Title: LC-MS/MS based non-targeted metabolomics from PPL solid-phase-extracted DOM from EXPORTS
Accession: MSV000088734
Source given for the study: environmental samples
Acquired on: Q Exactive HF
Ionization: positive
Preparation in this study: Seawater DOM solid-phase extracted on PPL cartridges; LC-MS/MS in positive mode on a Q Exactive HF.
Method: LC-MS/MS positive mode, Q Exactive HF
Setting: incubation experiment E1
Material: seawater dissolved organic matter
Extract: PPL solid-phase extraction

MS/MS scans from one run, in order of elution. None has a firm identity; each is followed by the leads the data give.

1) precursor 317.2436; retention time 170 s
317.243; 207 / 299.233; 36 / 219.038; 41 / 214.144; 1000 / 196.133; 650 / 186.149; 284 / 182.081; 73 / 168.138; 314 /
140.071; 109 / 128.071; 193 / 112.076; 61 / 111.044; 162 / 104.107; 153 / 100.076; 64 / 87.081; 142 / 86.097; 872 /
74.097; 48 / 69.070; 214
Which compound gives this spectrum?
Assigned ions: 214.144 C11H20NO3+, 186.149 C10H20NO2+, 168.138 C10H18NO+, 86.097 C5H12N+. Ion C16H33N2O4+, likely [M+H]+ of C16H32N2O4; structure open. Class: Fatty Acyls. (p = 0.90).
Candidates for C16H32N2O4 [M+H]+, with the chance of each: O=C(CCCCC(=O)NCCCCCO)NCCCCCO (in silico) 0.15; not listed 0.85

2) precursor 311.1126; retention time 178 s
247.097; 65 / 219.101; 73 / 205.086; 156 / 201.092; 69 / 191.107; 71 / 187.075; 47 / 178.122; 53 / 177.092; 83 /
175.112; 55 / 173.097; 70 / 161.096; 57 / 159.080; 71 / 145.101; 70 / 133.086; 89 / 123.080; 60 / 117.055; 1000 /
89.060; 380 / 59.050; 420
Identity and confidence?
Assigned ions: 205.086 C12H13O3+, 117.055 C5H9O3+, 89.060 C4H9O2+, 59.050 C3H7O+. Ion C15H19O7+, likely [M+H]+ of C15H18O7; structure open. (p = 0.82)

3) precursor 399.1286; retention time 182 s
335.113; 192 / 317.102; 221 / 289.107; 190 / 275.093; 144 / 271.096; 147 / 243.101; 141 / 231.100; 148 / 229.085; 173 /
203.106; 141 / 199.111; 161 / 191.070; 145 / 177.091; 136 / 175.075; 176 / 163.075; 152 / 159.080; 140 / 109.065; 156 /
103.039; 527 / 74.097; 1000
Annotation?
Mass differences fit CH2O2 + H2O to 335.113. Main product ions: 335.113 C17H19O7+, 289.107 C16H17O5+, 103.039 C4H7O3+. Tentative composition C18H23O10+.

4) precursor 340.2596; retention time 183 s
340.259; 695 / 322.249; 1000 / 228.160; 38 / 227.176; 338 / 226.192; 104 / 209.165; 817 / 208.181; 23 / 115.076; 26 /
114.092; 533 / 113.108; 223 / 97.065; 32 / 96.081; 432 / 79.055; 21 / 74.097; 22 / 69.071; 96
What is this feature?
Mass differences fit H2O to 322.249. Main product ions: 227.176 C12H23N2O2+, 209.165 C12H21N2O+, 114.092 C6H12NO+, 96.081 C6H10N+. The ion is C18H34N3O3+. (p = 0.99)

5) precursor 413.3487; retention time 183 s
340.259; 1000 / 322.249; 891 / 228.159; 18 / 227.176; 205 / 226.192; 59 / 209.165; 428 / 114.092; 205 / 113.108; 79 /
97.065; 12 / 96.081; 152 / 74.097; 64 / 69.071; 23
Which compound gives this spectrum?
Low-mass fragments fit 114.092 C6H12NO+, 113.108 C6H13N2+, 96.081 C6H10N+.

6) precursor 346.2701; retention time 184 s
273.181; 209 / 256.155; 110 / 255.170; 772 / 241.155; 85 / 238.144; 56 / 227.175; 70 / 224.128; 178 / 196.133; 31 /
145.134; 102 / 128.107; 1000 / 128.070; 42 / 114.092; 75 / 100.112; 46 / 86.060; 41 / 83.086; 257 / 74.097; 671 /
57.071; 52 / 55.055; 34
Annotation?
Low-mass fragments fit 128.107 C7H14NO+, 83.086 C6H11+, 74.097 C4H12N+.

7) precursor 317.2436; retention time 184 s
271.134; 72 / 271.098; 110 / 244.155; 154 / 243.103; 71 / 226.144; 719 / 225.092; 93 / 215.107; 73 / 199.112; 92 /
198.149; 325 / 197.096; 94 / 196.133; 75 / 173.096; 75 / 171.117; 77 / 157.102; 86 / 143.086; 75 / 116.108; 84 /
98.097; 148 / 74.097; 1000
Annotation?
Low-mass fragments fit 116.108 C6H14NO+, 98.097 C6H12N+, 74.097 C4H12N+. Candidate ion formulas, none certain: C16H33N2O4+ 0.33.

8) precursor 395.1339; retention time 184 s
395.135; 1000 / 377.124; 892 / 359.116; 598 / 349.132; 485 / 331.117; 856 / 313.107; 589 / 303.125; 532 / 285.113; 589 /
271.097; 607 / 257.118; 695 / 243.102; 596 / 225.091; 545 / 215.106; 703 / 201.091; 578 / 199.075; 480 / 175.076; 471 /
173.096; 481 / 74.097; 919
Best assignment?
Mass differences fit H2O to 377.124. Peaks explained: 377.124 C19H21O8+, 271.097 C16H15O4+, 257.118 C16H17O3+, 215.106 C14H15O2+. Ion C19H23O9+, likely [M+H]+ of C19H22O9; structure open. (p = 0.89)

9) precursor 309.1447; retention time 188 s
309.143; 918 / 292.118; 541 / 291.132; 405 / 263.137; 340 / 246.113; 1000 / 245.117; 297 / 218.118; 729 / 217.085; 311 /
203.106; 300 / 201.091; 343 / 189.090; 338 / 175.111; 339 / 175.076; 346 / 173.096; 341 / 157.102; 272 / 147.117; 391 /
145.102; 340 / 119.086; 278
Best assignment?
Mass differences fit NH3 to 292.118. Candidate ion formulas, none certain: C15H21N2O5+ 0.96. If right, neutral C15H20N2O5, [M+H]+. If C15H21N2O5+: fragments: 292.118 C15H18NO5+, 246.113 C14H16NO3+, 218.118 C13H16NO2+, 175.076 C11H11O2+, 173.096 C12H13O+, 147.117 C11H15+.

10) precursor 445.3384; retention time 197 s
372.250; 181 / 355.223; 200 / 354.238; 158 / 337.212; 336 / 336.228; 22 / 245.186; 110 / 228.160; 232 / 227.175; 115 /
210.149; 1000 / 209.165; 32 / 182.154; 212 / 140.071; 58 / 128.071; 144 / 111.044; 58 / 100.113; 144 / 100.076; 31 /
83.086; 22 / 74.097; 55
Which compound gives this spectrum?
Low-mass fragments fit 128.071 C6H10NO2+, 111.044 C6H7O2+, 100.113 C6H14N+.

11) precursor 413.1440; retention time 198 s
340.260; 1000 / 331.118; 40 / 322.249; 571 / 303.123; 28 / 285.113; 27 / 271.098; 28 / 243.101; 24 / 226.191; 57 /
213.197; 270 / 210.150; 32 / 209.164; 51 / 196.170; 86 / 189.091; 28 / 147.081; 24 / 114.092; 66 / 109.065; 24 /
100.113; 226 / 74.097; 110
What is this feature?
Tentative composition C19H25O10+. Much of the strong signal is not assigned to this ion.

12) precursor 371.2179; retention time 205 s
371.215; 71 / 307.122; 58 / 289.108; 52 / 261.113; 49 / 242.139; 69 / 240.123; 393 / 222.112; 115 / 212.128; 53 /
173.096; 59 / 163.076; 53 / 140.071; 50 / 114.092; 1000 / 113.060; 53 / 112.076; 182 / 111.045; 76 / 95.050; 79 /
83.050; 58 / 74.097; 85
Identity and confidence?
Fragments: 240.123 C12H18NO4+, 114.092 C6H12NO+. Ion C18H31N2O6+, likely [M+H]+ of C18H30N2O6; structure open. (p = 0.74)

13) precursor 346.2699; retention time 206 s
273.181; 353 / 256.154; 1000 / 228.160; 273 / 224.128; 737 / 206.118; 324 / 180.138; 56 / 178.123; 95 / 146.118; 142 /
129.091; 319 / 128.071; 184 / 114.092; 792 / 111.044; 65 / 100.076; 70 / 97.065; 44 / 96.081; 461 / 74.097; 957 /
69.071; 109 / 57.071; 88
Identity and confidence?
Tentative composition C17H36N3O4+. This scan alone may not settle the call. (p = 0.82)

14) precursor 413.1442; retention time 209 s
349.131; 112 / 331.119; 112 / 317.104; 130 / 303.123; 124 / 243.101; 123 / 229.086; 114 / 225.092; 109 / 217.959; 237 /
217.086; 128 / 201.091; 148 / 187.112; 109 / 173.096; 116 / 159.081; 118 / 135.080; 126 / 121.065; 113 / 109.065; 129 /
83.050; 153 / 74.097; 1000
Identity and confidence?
Fragments: 317.104 C17H17O6+, 217.086 C13H13O3+, 201.091 C13H13O2+, 135.080 C9H11O+, 109.065 C7H9O+, 83.050 C5H7O+. Tentative composition C19H25O10+. (p = 0.78)

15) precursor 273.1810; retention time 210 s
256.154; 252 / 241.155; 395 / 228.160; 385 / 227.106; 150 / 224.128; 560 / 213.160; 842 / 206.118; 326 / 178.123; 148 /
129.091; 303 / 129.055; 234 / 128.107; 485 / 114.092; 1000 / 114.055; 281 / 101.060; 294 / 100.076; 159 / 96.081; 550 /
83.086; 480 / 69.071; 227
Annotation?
Mass differences fit NH3 to 256.154, CH4O to 241.155, CH3NO to 228.160, C2H4O2 to 213.160. The ion is C13H25N2O4+. This scan alone may not settle the call. (p = 0.98)

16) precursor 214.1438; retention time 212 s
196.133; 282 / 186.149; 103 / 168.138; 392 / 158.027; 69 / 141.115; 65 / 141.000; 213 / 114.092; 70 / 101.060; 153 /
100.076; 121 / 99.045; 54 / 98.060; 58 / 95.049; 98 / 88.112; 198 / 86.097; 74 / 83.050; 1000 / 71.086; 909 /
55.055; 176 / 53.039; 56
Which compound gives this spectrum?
Mass differences fit H2O to 196.133, CO to 186.149, CH2O2 to 168.138. Fragment formulas: 196.133 C11H18NO2+, 168.138 C10H18NO+, 88.112 C5H14N+, 83.050 C5H7O+, 71.086 C5H11+, 55.055 C4H7+. Ion C11H20NO3+, likely [M+H]+ of C11H19NO3; structure open. (p = 0.85).
Candidates for C11H19NO3 [M+H]+, with the chance of each: CCC(C)CNC(=O)CC=CCC(=O)O (in silico) 0.07; CCCCCNC(=O)CC=CCC(=O)O (in silico) 0.04; not listed 0.89

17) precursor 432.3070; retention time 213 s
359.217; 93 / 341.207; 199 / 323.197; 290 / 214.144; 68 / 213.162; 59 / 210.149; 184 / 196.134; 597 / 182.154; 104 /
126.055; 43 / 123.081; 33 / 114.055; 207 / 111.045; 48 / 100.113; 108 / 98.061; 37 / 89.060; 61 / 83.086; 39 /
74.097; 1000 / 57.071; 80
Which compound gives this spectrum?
Main product ions: 210.149 C12H20NO2+, 196.134 C11H18NO2+, 182.154 C11H20NO+, 114.055 C5H8NO2+, 100.113 C6H14N+, 74.097 C4H12N+. Tentative composition C21H42N3O6+. (p = 0.58)

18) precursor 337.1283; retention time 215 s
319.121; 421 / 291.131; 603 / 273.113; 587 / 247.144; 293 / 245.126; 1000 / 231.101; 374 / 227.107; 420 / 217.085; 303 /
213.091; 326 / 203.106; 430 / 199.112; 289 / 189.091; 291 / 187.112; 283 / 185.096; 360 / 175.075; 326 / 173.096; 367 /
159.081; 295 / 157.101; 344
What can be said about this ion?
Mass differences fit CH2O2 + H2O to 273.113, C6H10O5 to 175.075. Low-mass fragments fit 159.081 C11H11O+, 157.101 C12H13+.

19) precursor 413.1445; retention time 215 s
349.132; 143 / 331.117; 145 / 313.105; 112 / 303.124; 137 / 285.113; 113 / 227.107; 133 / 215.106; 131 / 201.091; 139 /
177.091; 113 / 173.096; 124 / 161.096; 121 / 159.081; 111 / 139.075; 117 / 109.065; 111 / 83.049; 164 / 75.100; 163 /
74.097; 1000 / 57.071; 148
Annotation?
Fragments: 83.049 C5H7O+, 57.071 C4H9+. Tentative composition C19H25O10+. (p = 0.54)

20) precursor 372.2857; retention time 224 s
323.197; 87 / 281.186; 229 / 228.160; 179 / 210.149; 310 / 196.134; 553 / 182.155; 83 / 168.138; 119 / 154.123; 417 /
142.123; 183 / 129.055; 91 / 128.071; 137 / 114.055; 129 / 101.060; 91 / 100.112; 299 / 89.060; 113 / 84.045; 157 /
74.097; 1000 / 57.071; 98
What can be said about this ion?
Tentative composition C19H38N3O4+. (p = 0.85)

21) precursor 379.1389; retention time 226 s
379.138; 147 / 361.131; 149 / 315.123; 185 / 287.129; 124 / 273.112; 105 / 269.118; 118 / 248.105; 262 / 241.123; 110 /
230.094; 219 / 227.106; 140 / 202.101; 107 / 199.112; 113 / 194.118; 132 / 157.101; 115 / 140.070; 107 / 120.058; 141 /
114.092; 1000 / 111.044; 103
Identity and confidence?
Mass differences fit H2O to 361.131, CH2O2 + H2O to 315.123. Ion C19H23O8+, likely [M+H]+ of C19H22O8; structure open.

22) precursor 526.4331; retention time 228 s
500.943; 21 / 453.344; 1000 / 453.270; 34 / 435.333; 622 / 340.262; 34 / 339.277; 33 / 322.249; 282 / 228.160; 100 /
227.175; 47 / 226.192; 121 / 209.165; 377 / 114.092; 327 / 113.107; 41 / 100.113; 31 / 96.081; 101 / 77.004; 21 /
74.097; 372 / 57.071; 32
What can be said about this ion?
Low-mass fragments fit 114.092 C6H12NO+, 96.081 C6H10N+, 74.097 C4H12N+.

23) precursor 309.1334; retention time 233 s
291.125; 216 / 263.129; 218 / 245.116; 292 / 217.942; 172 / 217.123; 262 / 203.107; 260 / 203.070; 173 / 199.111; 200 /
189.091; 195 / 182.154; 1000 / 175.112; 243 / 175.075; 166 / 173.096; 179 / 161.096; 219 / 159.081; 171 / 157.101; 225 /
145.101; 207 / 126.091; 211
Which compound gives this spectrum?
Mass differences fit H2O to 291.125, CH2O2 to 263.129. Peaks explained: 217.123 C14H17O2+, 203.107 C13H15O2+, 175.112 C12H15O+, 157.101 C12H13+. Ion C16H21O6+, likely [M+H]+ of C16H20O6; structure open. (p = 0.91)

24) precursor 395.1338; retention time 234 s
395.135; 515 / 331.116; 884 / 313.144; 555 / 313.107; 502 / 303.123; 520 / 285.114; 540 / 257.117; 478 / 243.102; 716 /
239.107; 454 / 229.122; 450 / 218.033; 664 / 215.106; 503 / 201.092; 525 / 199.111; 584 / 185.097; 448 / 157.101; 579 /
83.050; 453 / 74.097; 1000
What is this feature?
Fragment formulas: 303.123 C17H19O5+, 285.114 C17H17O4+, 257.117 C16H17O3+, 243.102 C15H15O3+, 201.092 C13H13O2+, 157.101 C12H13+. The ion is C19H23O9+. May be an in-source fragment. (p = 0.95)

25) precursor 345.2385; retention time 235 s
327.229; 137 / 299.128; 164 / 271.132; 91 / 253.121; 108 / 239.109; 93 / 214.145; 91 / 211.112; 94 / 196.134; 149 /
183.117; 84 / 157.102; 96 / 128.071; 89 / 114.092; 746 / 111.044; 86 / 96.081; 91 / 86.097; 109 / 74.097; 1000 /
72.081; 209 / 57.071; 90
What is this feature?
Mass differences fit H2O to 327.229. Ion C17H33N2O5+, likely [M+H]+ of C17H32N2O5; structure open. This scan alone may not settle the call. (p = 0.84)
